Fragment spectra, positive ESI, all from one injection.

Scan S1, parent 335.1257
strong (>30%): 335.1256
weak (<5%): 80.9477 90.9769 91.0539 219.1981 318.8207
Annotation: Ion formula probably C19H20NaO4+. RT 67 s. Energy setting: 30.

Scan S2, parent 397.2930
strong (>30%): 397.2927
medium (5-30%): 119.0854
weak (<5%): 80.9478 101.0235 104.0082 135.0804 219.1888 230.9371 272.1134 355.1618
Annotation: Low-mass fragments fit 135.0804 C9H11O+, 119.0854 C9H11+, 101.0235 C4H5O3+. RT 72 s. Energy setting: 30.

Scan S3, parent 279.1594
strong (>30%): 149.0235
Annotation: [M+H]+ of C16H22O4; a weak lead is Dibutyl phthalate, CCCCOC(=O)c1ccccc1C(=O)OCCCC or something close to it. RT 72 s. Energy setting: 30.
Peak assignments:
- 149.0235: C8H5O3+
Candidates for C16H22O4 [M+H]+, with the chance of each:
- Dibutyl phthalate, CCCCOC(=O)c1ccccc1C(=O)OCCCC, p=0.47
- Diisobutyl phthalate, CC(C)COC(=O)c1ccccc1C(=O)OCC(C)C, p=0.08
- Octyl hydrogen phthalate, CCCCCCCCOC(=O)c1ccccc1C(=O)O, p=0.06
- MEHP, CCCCC(CC)COC(=O)c1ccccc1C(=O)O, p=0.04
- other, p=0.35

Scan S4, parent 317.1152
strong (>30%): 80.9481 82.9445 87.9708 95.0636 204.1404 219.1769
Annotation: The ion is C16H22KO4+. This ion alone may not settle the call. RT 73 s. Energy setting: 30.

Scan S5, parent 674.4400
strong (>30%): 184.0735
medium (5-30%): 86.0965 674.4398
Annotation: Ion formula probably C35H65NO9P+. RT 73 s. Energy setting: 30.
Peak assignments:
- 86.0965: C5H12N+
- 184.0735: C5H15NO4P+
- 674.4398: precursor

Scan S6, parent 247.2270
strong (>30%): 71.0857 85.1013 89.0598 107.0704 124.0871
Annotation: [M+H]+ of C14H30O3; a weak lead is 2-(2-decoxyethoxy)ethanol, CCCCCCCCCCOCCOCCO or something close to it. RT 74 s. Energy setting: 30.
Peak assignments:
- 71.0857: C5H11+
- 85.1013: C6H13+
- 107.0704: C4H11O3+
Candidates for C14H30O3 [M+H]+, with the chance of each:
- 2-(2-decoxyethoxy)ethanol, CCCCCCCCCCOCCOCCO, p=0.60
- 2-[2-(8-methylnonoxy)ethoxy]ethanol, CC(C)CCCCCCCOCCOCCO, p=0.05
- other, p=0.35

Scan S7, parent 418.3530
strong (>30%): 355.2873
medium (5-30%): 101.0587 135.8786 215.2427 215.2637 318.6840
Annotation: Ion formula probably C23H48NO5+. This scan alone may not settle the call. RT 77 s. Energy setting: 30.

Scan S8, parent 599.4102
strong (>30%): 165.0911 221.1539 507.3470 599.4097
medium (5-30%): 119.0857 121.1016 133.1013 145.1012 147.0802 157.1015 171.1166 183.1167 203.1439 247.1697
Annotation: Ion formula probably C40H55O4+. RT 77 s. Energy setting: 30.
Peak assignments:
- 119.0857: C9H11+
- 133.1013: C10H13+
- 145.1012: C11H13+
- 147.0802: C10H11O+
- 157.1015: C12H13+
- 165.0911: C10H13O2+
- 171.1166: C13H15+
- 183.1167: C14H15+
- 203.1439: C14H19O+
- 221.1539: C14H21O2+
- 247.1697: C16H23O2+
- 507.3470: C33H47O4+ (loss of C7H8)
- 599.4097: precursor

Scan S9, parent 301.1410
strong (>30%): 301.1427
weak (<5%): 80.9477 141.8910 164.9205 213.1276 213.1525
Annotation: The ion is C16H22NaO4+. This ion alone may not settle the call. RT 79 s. Energy setting: 30.

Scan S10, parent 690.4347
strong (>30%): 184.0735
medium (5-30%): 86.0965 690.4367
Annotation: Ion formula probably C35H65NO10P+. This ion alone may not settle the call. RT 80 s. Energy setting: 30.
Peak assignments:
- 86.0965: C5H12N+
- 184.0735: C5H15NO4P+
- 690.4367: precursor

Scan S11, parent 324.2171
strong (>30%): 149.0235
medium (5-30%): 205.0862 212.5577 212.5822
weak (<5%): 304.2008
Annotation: C18H30NO4+; most likely C18H26O4 as [M+NH4]+. No structure assigned. RT 80 s. Energy setting: 30.
Peak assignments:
- 149.0235: C8H5O3+
Candidates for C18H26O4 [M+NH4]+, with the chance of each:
- 1-O-butyl 2-O-hexyl benzene-1,2-dicarboxylate, CCCCCCOC(=O)c1ccccc1C(=O)OCCCC, p=0.12
- other, p=0.88

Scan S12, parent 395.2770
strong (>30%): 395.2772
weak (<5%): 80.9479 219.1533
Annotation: The ion is C21H40NaO5+. This ion alone may not settle the call. RT 81 s. Energy setting: 30.

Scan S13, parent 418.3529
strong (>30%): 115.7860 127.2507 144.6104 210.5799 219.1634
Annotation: Ion formula probably C23H48NO5+. This scan alone may not settle the call. Much of the strong signal is not assigned to this ion. RT 82 s. Energy setting: 30.

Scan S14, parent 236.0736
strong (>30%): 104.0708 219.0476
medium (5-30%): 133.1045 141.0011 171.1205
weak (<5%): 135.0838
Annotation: Ion formula probably C12H14NO2S+. This ion alone may not settle the call. RT 83 s. Energy setting: 30.
Peak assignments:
- 141.0011: C6H5O2S+ (loss of C6H9N)
- 219.0476: C12H11O2S+ (loss of NH3)

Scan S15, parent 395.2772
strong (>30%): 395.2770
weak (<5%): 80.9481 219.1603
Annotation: The ion is C21H40NaO5+. This ion alone may not settle the call. RT 84 s. Energy setting: 30.

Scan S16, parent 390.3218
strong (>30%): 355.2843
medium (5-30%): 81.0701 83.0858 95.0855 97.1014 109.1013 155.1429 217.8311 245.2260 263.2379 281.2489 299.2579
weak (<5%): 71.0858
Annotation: Probably MG 18:1;O, C21H40O5, as [M+NH4]+. RT 84 s. Energy setting: 30.
Peak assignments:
- 71.0858: C5H11+
- 81.0701: C6H9+
- 83.0858: C6H11+
- 95.0855: C7H11+
- 97.1014: C7H13+
- 109.1013: C8H13+
- 155.1429: C10H19O+
- 245.2260: C18H29+
- 263.2379: C18H31O+
- 299.2579: C18H35O3+ (loss of C3H9NO2)
- 355.2843: C21H39O4+ (loss of H2O + NH3)

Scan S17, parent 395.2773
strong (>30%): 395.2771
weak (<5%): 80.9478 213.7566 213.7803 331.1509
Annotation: The ion is C21H40NaO5+. This ion alone may not settle the call. RT 87 s. Energy setting: 30.

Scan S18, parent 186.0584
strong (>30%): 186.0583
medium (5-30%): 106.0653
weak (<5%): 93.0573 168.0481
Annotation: Ion formula probably C8H12NO2S+. The call may need more than this one scan. RT 87 s. Energy setting: 30.
Peak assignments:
- 93.0573: C6H7N+•
- 106.0653: C7H8N+ (loss of CH4O2S)
- 168.0481: C8H10NOS+ (loss of H2O)
- 186.0583: precursor

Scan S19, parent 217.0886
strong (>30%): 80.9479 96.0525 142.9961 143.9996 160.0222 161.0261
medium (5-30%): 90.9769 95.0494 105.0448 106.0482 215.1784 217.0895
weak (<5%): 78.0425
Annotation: Neutral losses: C4H8 to 161.0261. Low-mass fragments fit 95.0494 C6H7O+. RT 88 s. Energy setting: 30.

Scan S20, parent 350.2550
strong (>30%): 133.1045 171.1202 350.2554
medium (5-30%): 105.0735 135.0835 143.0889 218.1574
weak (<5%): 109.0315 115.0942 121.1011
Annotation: Ion formula probably C25H33O+. What was isolated is the M+1 isotope of that ion. RT 90 s. Energy setting: 30.

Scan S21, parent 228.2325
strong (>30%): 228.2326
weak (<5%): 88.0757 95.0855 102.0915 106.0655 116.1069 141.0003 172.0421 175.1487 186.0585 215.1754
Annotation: The ion is C14H30NO+. RT 91 s. Energy setting: 30.

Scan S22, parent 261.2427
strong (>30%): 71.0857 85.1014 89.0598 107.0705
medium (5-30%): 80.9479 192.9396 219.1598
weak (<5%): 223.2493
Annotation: [M+H]+ of C15H32O3; a weak lead is 2-(2-undecoxyethoxy)ethanol, CCCCCCCCCCCOCCOCCO or something close to it. Class: Organooxygen compounds. RT 91 s. Energy setting: 30.
Peak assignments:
- 71.0857: C5H11+
- 85.1014: C6H13+
- 107.0705: C4H11O3+
Candidates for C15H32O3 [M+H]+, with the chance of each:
- 2-(2-undecoxyethoxy)ethanol, CCCCCCCCCCCOCCOCCO, p=0.70
- other, p=0.30

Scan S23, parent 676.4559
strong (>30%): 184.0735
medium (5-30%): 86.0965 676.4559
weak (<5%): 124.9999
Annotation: Ion formula probably C35H67NO9P+. RT 93 s. Energy setting: 30.
Peak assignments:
- 86.0965: C5H12N+
- 124.9999: C2H6O4P+
- 184.0735: C5H15NO4P+
- 676.4559: precursor

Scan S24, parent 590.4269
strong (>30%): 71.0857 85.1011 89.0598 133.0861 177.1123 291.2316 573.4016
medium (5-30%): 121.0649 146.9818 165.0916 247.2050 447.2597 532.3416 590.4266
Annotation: [M+NH4]+ of C31H56O9; a weak lead is CCCCCCCCCc1ccc(OCCOCCOCCOCCOCCOCCOCCOCCO)cc1 or something close to it. RT 94 s. Energy setting: 30.
Peak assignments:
- 71.0857: C5H11+
- 85.1011: C6H13+
- 121.0649: C8H9O+
- 165.0916: C10H13O2+
- 247.2050: C17H27O+
- 291.2316: C19H31O2+
- 447.2597: C22H39O9+
- 573.4016: C31H57O9+ (loss of NH3)
- 590.4266: precursor
Candidates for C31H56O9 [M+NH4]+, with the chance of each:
- CCCCCCCCCc1ccc(OCCOCCOCCOCCOCCOCCOCCOCCO)cc1, p=0.30
- CCCCCCC(C)(C)c1ccc(OCCOCCOCCOCCOCCOCCOCCOCCO)cc1, p=0.20
- other, p=0.50

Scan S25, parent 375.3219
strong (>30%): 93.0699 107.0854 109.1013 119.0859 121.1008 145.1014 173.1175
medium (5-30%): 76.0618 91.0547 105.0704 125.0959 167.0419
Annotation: Low-mass fragments fit 173.1175 C9H17O3+, 145.1014 C11H13+, 125.0959 C8H13O+, 119.0859 C9H11+, 109.1013 C8H13+, 107.0854 C8H11+, 105.0704 C8H9+, 93.0699 C7H9+, 91.0547 C7H7+. Commonly read as 91.0547 (benzyl or tropylium), though other structures fit. RT 98 s. Energy setting: 30.

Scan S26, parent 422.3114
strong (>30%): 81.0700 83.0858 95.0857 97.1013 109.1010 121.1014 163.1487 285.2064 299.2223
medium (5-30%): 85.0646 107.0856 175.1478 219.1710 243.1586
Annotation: Ion formula probably C21H44NO7+. This ion alone may not settle the call. RT 98 s. Energy setting: 30.
Peak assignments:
- 81.0700: C6H9+
- 83.0858: C6H11+
- 85.0646: C5H9O+
- 95.0857: C7H11+
- 97.1013: C7H13+
- 107.0856: C8H11+
- 109.1010: C8H13+
- 163.1487: C12H19+
- 175.1478: C13H19+

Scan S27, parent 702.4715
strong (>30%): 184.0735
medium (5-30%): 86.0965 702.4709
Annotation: Ion formula probably C37H69NO9P+. RT 98 s. Energy setting: 30.
Peak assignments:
- 86.0965: C5H12N+
- 184.0735: C5H15NO4P+
- 702.4709: precursor

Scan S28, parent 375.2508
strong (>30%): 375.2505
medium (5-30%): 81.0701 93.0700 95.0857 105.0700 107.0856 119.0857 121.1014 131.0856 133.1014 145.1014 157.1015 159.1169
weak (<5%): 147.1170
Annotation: C21H36NaO4+; most likely C21H36O4 as [M+Na]+. No structure assigned. RT 100 s. Energy setting: 30.
Peak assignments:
- 81.0701: C6H9+
- 93.0700: C7H9+
- 95.0857: C7H11+
- 105.0700: C8H9+
- 107.0856: C8H11+
- 119.0857: C9H11+
- 131.0856: C10H11+
- 133.1014: C10H13+
- 145.1014: C11H13+
- 147.1170: C11H15+
- 157.1015: C12H13+
- 159.1169: C12H15+
- 375.2505: precursor

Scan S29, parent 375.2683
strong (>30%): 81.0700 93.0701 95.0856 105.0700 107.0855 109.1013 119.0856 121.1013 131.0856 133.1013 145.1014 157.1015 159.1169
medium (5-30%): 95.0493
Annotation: Ion formula probably C27H35O+. The spectrum may be mixed. RT 100 s. Energy setting: 30.
Peak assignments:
- 81.0700: C6H9+
- 93.0701: C7H9+
- 95.0493: C6H7O+
- 95.0856: C7H11+
- 105.0700: C8H9+
- 107.0855: C8H11+
- 109.1013: C8H13+
- 119.0856: C9H11+
- 131.0856: C10H11+
- 133.1013: C10H13+
- 145.1014: C11H13+
- 157.1015: C12H13+
- 159.1169: C12H15+
Candidates, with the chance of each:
- 3-hydroxy-10'-apo-alpha-carotenal, CC(C=CC=O)=CC=CC=C(C)C=CC=C(C)C=CC1C(C)=CC(O)CC1(C)C as [M+H-H2O]+, p=0.13
- CC(C=CC=O)=CC=CC=C(C)C=CC=C(C)C=CC1C(C)=CC=CC1(C)C as [M+H]+ (in silico), p=0.09
- other, p=0.78

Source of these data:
Source: Arabidopsis thaliana
Mass spectrometer: Thermo Q Exactive HF hybrid Orbitrap
Material: plant tissue
Method: lipidomics, CSH C18, positive mode
Title: Arabidopsis Nit1 knockout metabolomics
